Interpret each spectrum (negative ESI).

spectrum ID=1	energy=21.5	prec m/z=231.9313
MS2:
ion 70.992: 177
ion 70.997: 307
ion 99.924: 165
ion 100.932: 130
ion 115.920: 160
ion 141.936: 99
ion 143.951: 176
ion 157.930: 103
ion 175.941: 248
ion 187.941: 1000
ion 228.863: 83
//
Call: Reads as inorganic or metal-containing ion. The spectrum may be mixed. Retention 450 s.

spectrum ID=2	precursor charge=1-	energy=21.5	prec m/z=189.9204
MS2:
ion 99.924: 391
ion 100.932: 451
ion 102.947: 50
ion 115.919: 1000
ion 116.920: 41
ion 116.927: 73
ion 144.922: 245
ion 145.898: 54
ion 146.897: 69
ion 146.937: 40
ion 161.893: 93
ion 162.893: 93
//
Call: Reads as inorganic or metal-containing ion. Retention 451 s.

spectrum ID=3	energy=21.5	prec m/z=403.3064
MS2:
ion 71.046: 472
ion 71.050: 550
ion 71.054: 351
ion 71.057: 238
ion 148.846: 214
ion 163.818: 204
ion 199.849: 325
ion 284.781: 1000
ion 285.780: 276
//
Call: Ion formula probably C22H43O6-. This scan alone may not settle the call. Some main peaks are unassigned, so the spectrum may be mixed. Retention 449 s.

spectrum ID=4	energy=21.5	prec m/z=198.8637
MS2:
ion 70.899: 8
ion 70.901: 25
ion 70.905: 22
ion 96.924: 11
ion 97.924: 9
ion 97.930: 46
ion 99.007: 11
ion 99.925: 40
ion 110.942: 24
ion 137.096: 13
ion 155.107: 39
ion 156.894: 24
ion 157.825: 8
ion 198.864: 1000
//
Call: Reads as inorganic or metal-containing ion. Retention 449 s.

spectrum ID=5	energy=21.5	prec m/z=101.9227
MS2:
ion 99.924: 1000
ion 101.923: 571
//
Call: Reads as inorganic or metal-containing ion. This scan alone may not settle the call. The spectrum may be mixed. Retention 449 s.

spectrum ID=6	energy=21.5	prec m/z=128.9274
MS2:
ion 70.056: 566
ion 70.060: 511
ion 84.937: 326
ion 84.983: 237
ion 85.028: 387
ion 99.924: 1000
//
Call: Reads as inorganic or metal-containing ion. This scan alone may not settle the call. The spectrum may be mixed. Retention 450 s.

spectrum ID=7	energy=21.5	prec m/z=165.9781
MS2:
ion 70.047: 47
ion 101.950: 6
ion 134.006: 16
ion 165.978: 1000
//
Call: Reads as inorganic or metal-containing ion. This scan alone may not settle the call. Retention 450 s.

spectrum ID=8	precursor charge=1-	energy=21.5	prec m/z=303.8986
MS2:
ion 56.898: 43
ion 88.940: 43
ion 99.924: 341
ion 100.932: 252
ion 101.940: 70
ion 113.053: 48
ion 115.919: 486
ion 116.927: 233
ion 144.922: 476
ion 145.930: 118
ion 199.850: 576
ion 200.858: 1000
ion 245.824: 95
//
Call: Reads as inorganic or metal-containing ion. Retention 450 s.

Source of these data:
Species: Solanum lycopersicum
MS platform: Thermo Q Exactive Plus Orbitrap
Extract: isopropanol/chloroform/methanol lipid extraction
Strain: Moneymaker
Material: roots
Method: C30 reversed phase, negative mode
Treatment: control (no waterlogging)
This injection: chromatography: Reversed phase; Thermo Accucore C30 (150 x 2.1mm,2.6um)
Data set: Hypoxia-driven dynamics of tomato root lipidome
